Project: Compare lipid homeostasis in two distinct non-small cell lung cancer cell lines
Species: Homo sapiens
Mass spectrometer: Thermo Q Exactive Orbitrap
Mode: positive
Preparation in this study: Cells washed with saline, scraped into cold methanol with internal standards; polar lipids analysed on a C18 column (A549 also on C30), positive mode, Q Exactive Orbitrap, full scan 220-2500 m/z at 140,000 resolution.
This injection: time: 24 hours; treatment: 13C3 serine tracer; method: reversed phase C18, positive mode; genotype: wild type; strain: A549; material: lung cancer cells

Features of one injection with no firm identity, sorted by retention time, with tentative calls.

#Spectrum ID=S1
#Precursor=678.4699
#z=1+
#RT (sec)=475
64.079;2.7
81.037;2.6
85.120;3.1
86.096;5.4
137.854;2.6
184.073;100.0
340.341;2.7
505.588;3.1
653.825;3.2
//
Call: Tentative composition C35H69NO9P+. Likely class: Glycerophospholipids.
Annotated peaks: 86.096 C5H12N+ | 184.073 C5H15NO4P+

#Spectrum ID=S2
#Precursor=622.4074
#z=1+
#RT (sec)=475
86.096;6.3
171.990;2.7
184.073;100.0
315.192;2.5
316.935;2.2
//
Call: Probably PC 23:1;O, C31H60NO9P, as [M+H]+.
Annotated peaks: 86.096 C5H12N+ | 184.073 C5H15NO4P+

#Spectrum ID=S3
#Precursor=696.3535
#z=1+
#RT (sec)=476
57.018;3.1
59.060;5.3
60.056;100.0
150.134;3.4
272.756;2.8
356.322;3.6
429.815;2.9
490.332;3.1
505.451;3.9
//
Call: Small ions: 59.060 C2H7N2+. Formula candidates: C41H48F2N5OS+ 0.14. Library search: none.

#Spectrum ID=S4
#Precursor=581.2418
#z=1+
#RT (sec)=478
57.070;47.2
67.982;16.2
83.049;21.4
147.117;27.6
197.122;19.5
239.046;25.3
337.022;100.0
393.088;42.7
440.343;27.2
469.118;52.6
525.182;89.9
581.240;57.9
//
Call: Small ions: 147.117 C11H15+, 83.049 C5H7O+, 57.070 C4H9+. Formula candidates: C33H36F3N2O2S+ 0.37. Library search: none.

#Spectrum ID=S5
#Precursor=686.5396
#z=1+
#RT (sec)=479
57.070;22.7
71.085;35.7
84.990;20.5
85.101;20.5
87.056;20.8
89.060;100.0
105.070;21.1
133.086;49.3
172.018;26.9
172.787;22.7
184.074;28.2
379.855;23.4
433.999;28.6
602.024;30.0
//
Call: Tentative composition C35H76NO11+. This spectrum alone may not be enough to confirm it.
Annotated peaks: 57.070 C4H9+ | 71.085 C5H11+ | 85.101 C6H13+ | 89.060 C4H9O2+ | 105.070 C8H9+ | 133.086 C6H13O3+

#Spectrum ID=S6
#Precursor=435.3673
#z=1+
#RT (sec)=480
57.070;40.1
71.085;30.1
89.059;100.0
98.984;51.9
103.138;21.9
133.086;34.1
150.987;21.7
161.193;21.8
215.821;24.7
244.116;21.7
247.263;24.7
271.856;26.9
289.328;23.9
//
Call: Ion C24H51O6+, likely [M+H]+ of C24H50O6; structure open.

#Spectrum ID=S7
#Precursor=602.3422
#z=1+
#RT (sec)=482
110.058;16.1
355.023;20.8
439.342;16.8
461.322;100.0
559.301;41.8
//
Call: A weak lead: PE 23:1;O, C28H54NO9P, [M+Na]+. This ion alone may not settle the call.
Annotated peaks: 110.058 C4H9NNaO+ | 439.342 C26H47O5+ (loss of C2H7NNaO4P) | 461.322 C26H46NaO5+ (loss of C2H8NO4P) | 559.301 C26H49NaO9P+ (loss of C2H5N)

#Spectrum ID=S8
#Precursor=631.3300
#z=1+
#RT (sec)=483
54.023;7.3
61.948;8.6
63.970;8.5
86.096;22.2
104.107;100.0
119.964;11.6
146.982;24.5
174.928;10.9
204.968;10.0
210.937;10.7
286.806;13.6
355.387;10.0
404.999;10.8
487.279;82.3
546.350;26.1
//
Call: Small ions: 104.107 C5H14NO+, 86.096 C5H12N+. Often a marker: 104.107 (choline), 86.096 (leucine or isoleucine immonium); isomers are possible. No confident formula. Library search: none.

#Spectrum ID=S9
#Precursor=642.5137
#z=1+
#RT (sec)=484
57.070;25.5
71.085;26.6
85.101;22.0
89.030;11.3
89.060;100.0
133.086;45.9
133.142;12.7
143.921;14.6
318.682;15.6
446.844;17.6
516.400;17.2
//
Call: Tentatively CCCCCCCCCCCCCCCOCCOCCOCCOCCOCCOCCOCCOCCOCCO or a related isomer (C33H68O10, [M+NH4]+). Likely class: Organooxygen compounds.
Annotated peaks: 57.070 C4H9+ | 71.085 C5H11+ | 85.101 C6H13+ | 89.060 C4H9O2+ | 133.086 C6H13O3+
Chance of each structure for C33H68O10 [M+NH4]+: CCCCCCCCCCCCCCCOCCOCCOCCOCCOCCOCCOCCOCCOCCO, p=0.55 | something else, p=0.45

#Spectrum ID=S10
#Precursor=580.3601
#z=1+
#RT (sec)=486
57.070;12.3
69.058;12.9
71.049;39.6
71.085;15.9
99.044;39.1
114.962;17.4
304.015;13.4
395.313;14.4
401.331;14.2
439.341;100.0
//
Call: Composition C28H55NO9P+; not identified further. This scan alone may not settle the call.
Annotated peaks: 57.070 C4H9+ | 71.049 C4H7O+ | 71.085 C5H11+ | 99.044 C5H7O2+ | 395.313 C24H43O4+ (loss of C4H12NO5P) | 439.341 C26H47O5+ (loss of C2H8NO4P)

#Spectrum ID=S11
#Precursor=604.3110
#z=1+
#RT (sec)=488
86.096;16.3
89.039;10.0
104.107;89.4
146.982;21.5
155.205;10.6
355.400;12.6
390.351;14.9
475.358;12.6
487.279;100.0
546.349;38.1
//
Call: Small ions: 104.107 C5H14NO+, 89.039 C7H5+, 86.096 C5H12N+. Often a marker: 104.107 (choline), 86.096 (leucine or isoleucine immonium); isomers are possible. No confident formula. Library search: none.

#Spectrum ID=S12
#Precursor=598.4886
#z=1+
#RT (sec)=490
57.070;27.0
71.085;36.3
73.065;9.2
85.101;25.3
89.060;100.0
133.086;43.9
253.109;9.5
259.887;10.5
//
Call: Tentatively CCCCCCCCCCCCCCCOCCOCCOCCOCCOCCOCCOCCOCCO or a related isomer (C31H64O9, [M+NH4]+).
Annotated peaks: 57.070 C4H9+ | 71.085 C5H11+ | 73.065 C4H9O+ | 85.101 C6H13+
Chance of each structure for C31H64O9 [M+NH4]+: CCCCCCCCCCCCCCCOCCOCCOCCOCCOCCOCCOCCOCCO, p=0.62 | something else, p=0.38

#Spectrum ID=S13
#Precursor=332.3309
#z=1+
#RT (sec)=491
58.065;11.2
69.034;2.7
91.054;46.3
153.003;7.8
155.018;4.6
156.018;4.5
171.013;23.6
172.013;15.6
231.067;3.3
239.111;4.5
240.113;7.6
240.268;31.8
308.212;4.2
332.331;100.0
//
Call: Tentatively Benzyl-dimethyl-tetradecylammonium, CCCCCCCCCCCCCC[N+](C)(C)Cc1ccccc1 or a related isomer (C23H42N, [M]+). Likely class: Benzene and substituted derivatives.
Annotated peaks: 58.065 C3H8N+ | 91.054 C7H7+ | 240.268 C16H34N+ (loss of C7H8) | 332.331 precursor
Chance of each structure for C23H42N [M]+: Benzyl-dimethyl-tetradecylammonium, CCCCCCCCCCCCCC[N+](C)(C)Cc1ccccc1, p=0.62 | something else, p=0.38

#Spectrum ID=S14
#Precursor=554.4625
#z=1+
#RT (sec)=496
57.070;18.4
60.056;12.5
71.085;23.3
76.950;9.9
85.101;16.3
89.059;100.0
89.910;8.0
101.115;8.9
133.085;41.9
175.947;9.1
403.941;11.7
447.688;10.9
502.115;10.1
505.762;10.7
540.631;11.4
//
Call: Tentative composition C29H64NO8+. This spectrum alone may not be enough to confirm it.
Annotated peaks: 57.070 C4H9+ | 71.085 C5H11+ | 85.101 C6H13+
Chance of each structure for C29H60O8 [M+NH4]+: CCCCCCCCCCOCC(C)OCC(C)OCC(C)OCC(C)OCC(C)OCCOCCO (in silico), p=0.14 | something else, p=0.86

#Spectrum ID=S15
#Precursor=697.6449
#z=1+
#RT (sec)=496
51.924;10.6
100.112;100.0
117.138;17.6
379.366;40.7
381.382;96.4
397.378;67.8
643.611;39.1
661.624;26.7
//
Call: Ion C42H85N2O5+, likely [M+H]+ of C42H84N2O5; structure open.
Annotated peaks: 100.112 C6H14N+ | 117.138 C6H17N2+ | 381.382 C24H49N2O+ | 397.378 C24H49N2O2+ | 643.611 C42H79N2O2+ (loss of 3 H2O) | 661.624 C42H81N2O3+ (loss of 2 H2O)
Chance of each structure for C42H84N2O5 [M+H]+: CCCCCCC(O)CCCCCCCCCCC(=O)NCCCCCCNC(=O)CCCCCCCCCCC(O)CCCCCCO (in silico), p=0.16 | something else, p=0.84
